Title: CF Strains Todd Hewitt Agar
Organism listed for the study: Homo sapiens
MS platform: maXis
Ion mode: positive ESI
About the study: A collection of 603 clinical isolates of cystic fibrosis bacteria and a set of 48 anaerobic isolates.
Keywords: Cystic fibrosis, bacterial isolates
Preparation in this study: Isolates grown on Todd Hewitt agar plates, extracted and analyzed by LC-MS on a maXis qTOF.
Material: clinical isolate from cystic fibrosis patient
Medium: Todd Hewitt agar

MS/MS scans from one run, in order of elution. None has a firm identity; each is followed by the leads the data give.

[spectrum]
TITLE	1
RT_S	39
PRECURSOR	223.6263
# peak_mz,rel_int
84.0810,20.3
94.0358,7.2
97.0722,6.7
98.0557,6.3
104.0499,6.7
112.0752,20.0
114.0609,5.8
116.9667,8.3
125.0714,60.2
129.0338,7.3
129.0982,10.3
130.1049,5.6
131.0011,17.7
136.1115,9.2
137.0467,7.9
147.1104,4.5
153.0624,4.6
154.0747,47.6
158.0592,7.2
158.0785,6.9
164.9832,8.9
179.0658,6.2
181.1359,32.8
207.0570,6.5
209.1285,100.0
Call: Not annotated.

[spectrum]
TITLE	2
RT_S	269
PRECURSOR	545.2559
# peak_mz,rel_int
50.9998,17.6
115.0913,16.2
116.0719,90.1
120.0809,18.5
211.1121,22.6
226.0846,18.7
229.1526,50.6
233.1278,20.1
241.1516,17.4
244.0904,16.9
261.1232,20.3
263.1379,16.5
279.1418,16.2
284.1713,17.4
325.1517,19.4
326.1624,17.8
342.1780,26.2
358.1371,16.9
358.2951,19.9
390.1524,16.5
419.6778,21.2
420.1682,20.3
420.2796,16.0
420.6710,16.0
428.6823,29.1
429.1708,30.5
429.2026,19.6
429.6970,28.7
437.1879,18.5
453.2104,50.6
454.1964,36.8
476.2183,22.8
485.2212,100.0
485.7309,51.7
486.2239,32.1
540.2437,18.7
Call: Mass differences fit C8H13NO5 to 342.1780. Small ions: 120.0809 C8H10N+. Often a marker: 120.0809 (phenylalanine immonium); isomers are possible.

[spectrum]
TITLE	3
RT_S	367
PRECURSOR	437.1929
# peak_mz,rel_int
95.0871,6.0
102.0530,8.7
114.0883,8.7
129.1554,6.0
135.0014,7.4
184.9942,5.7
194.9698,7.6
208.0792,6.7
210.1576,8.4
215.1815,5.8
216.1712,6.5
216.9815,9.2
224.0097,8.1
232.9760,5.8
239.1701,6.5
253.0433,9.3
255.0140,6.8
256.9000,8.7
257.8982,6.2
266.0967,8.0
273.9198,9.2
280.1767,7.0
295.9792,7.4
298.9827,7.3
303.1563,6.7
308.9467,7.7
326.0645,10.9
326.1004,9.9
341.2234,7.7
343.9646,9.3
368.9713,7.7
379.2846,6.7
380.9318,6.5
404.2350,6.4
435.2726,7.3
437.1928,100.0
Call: Composition C24H30NaO6+; not identified further. Another ion of the same compound would help confirm this.

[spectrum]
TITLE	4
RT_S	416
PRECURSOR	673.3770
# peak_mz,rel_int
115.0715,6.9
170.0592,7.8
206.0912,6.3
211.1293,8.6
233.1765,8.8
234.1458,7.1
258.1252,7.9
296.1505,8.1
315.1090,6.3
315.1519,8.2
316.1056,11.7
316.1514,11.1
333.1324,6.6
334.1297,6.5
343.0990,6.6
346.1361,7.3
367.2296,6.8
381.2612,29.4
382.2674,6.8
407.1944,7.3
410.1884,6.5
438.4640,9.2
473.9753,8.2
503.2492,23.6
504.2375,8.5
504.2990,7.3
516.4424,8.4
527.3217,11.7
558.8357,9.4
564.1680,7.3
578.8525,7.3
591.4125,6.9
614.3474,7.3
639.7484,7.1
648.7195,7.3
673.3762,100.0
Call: Best ion formula, uncertain: C32H58NaO13+.

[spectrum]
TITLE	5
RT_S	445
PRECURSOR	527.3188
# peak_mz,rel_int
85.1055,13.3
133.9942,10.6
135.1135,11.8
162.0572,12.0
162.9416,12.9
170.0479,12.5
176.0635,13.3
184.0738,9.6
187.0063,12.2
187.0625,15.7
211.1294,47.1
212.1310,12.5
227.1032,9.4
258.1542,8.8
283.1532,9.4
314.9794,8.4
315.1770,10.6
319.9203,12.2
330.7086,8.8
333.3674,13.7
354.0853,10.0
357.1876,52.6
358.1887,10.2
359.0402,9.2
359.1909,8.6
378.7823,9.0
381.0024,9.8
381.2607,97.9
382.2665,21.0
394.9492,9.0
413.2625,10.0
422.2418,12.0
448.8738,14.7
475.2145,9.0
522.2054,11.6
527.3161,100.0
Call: Likely Rha-C10-C10, CCCCCCCC(CC(=O)O)OC(=O)CC(CCCCCCC)OC1OC(C)C(O)C(O)C1O or a close isomer (C26H48O9, [M+Na]+).
Annotated peaks: 527.3161 C26H48NaO9+ (precursor); 381.2607 C20H38NaO5+; 283.1532 C15H23O5+; 211.1294 C10H20NaO3+; 187.0063 C3H7O9+
Ranked candidates for C26H48O9 [M+Na]+: Rha-C10-C10, CCCCCCCC(CC(=O)O)OC(=O)CC(CCCCCCC)OC1OC(C)C(O)C(O)C1O: 0.46; CC1OC(OCCCCCCCCCC(=O)OCCCCCCCCCC(=O)O)C(O)C(O)C1O: 0.09; CCCCCCCCC(OC(=O)CC(CCCCCCC)OC1OC(C)C(O)C(O)C1O)C(=O)O: 0.05; something else: 0.40

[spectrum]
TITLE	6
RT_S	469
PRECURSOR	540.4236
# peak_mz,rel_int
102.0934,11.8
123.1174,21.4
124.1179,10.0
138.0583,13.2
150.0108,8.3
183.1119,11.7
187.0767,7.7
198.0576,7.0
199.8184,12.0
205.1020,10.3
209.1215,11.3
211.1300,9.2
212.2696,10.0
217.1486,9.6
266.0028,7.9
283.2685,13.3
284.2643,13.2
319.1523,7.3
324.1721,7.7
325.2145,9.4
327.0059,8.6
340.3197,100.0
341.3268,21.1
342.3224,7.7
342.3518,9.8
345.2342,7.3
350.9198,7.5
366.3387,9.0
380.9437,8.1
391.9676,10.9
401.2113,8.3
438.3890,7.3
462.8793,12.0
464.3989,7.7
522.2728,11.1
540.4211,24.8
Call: Best ion formula, uncertain: C31H58NO6+.
Annotated peaks: 540.4211 C31H58NO6+ (precursor); 438.3890 C27H52NO3+; 340.3197 C21H42NO2+; 205.1020 C16H13+; 123.1174 C9H15+

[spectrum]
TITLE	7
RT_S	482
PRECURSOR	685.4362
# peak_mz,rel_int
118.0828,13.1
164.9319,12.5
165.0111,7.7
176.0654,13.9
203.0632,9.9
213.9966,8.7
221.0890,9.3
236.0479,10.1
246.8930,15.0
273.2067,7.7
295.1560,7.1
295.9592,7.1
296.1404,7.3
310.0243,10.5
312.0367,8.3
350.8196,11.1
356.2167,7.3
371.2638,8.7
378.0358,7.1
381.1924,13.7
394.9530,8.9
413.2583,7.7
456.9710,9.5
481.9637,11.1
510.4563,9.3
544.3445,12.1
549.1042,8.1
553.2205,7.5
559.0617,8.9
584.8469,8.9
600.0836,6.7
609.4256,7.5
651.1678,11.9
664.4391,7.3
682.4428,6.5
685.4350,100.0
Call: Composition C42H63NaO4P+; not identified further. Another ion of the same compound would help confirm this.

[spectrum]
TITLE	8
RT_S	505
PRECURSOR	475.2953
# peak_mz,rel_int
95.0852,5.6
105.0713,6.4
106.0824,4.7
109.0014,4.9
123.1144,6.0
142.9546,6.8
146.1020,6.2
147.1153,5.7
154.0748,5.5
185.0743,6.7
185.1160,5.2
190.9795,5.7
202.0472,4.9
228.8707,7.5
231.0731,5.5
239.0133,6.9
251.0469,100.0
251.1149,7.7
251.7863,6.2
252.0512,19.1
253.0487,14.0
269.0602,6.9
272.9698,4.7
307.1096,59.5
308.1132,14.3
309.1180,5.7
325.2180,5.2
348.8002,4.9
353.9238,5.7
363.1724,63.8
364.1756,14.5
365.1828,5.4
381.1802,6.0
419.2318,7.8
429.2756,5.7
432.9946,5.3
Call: Tentatively bis(2,4-ditert-butylphenyl) hydrogen phosphate, CC(C)(C)c1ccc(OP(=O)(O)Oc2ccc(C(C)(C)C)cc2C(C)(C)C)c(C(C)(C)C)c1 (C28H43O4P, [M+H]+). Likely class: Organic phosphoric acids and derivatives.
Annotated peaks: 419.2318 C24H36O4P+ (C4H8 lost); 363.1724 C20H28O4P+; 307.1096 C16H20O4P+; 147.1153 C11H15+; 95.0852 C7H11+
Ranked candidates for C28H43O4P [M+H]+: bis(2,4-ditert-butylphenyl) hydrogen phosphate, CC(C)(C)c1ccc(OP(=O)(O)Oc2ccc(C(C)(C)C)cc2C(C)(C)C)c(C(C)(C)C)c1: 0.65; something else: 0.35

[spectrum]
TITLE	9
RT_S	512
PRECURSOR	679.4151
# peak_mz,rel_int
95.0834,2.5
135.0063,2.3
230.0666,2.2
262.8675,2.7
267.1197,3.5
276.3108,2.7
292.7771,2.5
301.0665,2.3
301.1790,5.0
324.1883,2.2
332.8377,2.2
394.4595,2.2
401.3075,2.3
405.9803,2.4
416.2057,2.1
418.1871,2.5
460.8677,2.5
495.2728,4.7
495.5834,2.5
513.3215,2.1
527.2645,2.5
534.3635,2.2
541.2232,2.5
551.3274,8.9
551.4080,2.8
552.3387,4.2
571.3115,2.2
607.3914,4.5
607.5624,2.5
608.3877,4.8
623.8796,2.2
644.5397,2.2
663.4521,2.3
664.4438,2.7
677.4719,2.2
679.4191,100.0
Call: Best ion formula, uncertain: C39H60NaO8+. Another ion of the same compound would help confirm this.

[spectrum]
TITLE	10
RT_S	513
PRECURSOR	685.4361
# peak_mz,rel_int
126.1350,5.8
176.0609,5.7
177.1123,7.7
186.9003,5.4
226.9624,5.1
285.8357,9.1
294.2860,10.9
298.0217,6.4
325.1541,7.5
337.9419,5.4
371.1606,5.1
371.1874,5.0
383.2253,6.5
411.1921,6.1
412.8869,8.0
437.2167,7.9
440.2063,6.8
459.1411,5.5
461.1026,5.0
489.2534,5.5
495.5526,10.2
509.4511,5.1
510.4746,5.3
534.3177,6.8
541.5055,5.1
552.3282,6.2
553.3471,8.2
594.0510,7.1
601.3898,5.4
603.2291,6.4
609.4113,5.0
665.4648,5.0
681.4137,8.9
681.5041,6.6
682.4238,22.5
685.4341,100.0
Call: Composition C42H63NaO4P+; not identified further. Another ion of the same compound would help confirm this.

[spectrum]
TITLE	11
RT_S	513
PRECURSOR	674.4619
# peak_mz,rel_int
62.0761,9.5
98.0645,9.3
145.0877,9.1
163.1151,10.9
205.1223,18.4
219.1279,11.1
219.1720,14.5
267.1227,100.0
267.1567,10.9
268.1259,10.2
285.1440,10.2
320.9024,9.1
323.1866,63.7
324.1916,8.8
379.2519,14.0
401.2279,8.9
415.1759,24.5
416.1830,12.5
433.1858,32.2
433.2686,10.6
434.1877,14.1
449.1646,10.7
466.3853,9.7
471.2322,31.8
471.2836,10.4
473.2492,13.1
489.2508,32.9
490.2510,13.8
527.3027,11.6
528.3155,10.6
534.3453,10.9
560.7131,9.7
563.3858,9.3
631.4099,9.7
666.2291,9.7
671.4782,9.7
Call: Best ion formula, uncertain: C39H64NO8+. Another ion of the same compound would help confirm this.
Annotated peaks: 534.3453 C30H48NO7+; 489.2508 C27H37O8+; 473.2492 C27H37O7+; 466.3853 C28H52NO4+; 433.1858 C23H29O8+; 401.2279 C24H33O5+; 267.1567 C15H23O4+; 267.1227 C14H19O5+; 219.1720 C15H23O+; 205.1223 C13H17O2+

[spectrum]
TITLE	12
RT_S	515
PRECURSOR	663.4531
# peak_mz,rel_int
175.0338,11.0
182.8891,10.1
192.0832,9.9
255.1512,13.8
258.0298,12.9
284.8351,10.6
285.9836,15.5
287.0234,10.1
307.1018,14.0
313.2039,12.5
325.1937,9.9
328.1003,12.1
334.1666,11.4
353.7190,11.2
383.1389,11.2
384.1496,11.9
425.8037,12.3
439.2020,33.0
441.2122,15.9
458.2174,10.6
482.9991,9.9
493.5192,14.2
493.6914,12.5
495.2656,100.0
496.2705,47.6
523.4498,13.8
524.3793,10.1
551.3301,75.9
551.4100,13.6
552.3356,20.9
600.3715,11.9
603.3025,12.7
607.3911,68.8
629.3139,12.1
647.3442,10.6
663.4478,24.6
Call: [M+H]+ of C42H63O4P; a weak lead is Tris(2,4-di-tert-butylphenyl)phosphate, CC(C)(C)c1ccc(OP(=O)(Oc2ccc(C(C)(C)C)cc2C(C)(C)C)Oc2ccc(C(C)(C)C)cc2C(C)(C)C)c(C(C)(C)C)c1 or something close to it. Likely class: Organic phosphoric acids and derivatives.
Annotated peaks: 663.4478 C42H64O4P+ (precursor); 607.3911 C38H56O4P+ (C4H8 lost); 551.3301 C34H48O4P+; 495.2656 C30H40O4P+; 439.2020 C26H32O4P+; 383.1389 C22H24O4P+
Ranked candidates for C42H63O4P [M+H]+: Tris(2,4-di-tert-butylphenyl)phosphate, CC(C)(C)c1ccc(OP(=O)(Oc2ccc(C(C)(C)C)cc2C(C)(C)C)Oc2ccc(C(C)(C)C)cc2C(C)(C)C)c(C(C)(C)C)c1: 0.45; tris(2,6-ditert-butylphenyl) phosphate, CC(C)(C)c1cccc(C(C)(C)C)c1OP(=O)(Oc1c(C(C)(C)C)cccc1C(C)(C)C)Oc1c(C(C)(C)C)cccc1C(C)(C)C: 0.06; tris(2,5-ditert-butylphenyl) phosphate, CC(C)(C)c1ccc(C(C)(C)C)c(OP(=O)(Oc2cc(C(C)(C)C)ccc2C(C)(C)C)Oc2cc(C(C)(C)C)ccc2C(C)(C)C)c1: 0.03; something else: 0.46

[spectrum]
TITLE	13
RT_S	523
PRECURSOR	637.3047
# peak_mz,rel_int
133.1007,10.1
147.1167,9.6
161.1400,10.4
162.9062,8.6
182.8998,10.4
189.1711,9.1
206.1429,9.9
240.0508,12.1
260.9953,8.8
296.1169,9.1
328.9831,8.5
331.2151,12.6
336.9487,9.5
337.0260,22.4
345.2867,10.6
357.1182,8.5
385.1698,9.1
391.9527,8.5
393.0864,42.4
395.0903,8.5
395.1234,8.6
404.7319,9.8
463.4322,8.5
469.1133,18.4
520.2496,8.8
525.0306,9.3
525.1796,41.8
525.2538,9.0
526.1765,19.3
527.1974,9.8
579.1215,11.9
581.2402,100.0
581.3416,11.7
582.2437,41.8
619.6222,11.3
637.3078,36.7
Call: Best ion formula, uncertain: C23H46N6NaO13+. This scan alone may not settle the call.
Annotated peaks: 581.2402 C19H38N6NaO13+ (C4H8 lost); 469.1133 C11H22N6NaO13+; 189.1711 C8H21N4O+; 161.1400 C6H17N4O+; 147.1167 C11H15+; 133.1007 C10H13+

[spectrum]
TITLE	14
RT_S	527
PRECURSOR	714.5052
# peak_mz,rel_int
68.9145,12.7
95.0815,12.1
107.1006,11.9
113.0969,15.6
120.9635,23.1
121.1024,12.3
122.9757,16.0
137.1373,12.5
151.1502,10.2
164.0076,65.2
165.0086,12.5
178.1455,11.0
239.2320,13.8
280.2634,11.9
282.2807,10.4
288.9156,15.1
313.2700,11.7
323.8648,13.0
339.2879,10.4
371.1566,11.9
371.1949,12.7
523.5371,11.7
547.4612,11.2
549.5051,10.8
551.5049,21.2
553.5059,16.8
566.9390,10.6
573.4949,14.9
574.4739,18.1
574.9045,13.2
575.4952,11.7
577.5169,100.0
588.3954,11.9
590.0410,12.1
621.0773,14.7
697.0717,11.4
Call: Tentatively the lipid PE 32:0 (C37H74NO8P, [M+Na]+). This scan alone may not settle the call.
Annotated peaks: 577.5169 C35H70NaO4+; 551.5049 C35H67O4+; 313.2700 C19H37O3+; 280.2634 C18H34NO+; 164.0076 C2H8NNaO4P+; 113.0969 C7H13O+

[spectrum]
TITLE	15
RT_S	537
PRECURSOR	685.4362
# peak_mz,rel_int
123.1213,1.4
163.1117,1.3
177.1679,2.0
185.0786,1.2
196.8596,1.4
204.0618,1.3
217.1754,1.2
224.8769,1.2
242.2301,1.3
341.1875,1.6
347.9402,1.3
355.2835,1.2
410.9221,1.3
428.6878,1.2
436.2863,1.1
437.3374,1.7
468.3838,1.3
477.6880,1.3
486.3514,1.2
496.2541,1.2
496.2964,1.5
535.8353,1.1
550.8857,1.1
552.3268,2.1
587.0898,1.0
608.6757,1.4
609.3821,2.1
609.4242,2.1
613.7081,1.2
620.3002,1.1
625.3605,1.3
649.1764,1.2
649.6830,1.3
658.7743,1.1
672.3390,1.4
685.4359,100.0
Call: Composition C42H63NaO4P+; not identified further. Another ion of the same compound would help confirm this.

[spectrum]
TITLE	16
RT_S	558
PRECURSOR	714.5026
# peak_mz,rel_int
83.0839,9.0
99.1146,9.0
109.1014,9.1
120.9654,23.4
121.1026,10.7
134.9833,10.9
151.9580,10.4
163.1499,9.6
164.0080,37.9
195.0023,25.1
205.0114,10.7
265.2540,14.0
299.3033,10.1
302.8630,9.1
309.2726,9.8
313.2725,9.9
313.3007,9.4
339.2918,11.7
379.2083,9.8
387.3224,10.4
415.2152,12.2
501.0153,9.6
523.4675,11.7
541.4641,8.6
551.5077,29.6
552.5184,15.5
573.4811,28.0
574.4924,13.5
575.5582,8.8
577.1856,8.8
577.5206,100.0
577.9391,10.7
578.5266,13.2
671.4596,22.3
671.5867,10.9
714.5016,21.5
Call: C37H74NNaO8P+; most likely C37H74NO8P as [M+Na]+. No structure assigned. This scan alone may not settle the call.
Annotated peaks: 714.5016 C37H74NNaO8P+ (precursor); 671.4596 C35H69NaO8P+ (C2H5N lost); 574.4924 C33H69NO4P+; 573.4811 C35H66NaO4+; 541.4641 C36H61O3+; 313.2725 C19H37O3+; 265.2540 C18H33O+; 195.0023 C3H9NaO6P+; 164.0080 C2H8NNaO4P+; 134.9833 C3H4O4P+; 109.1014 C8H13+; 83.0839 C6H11+
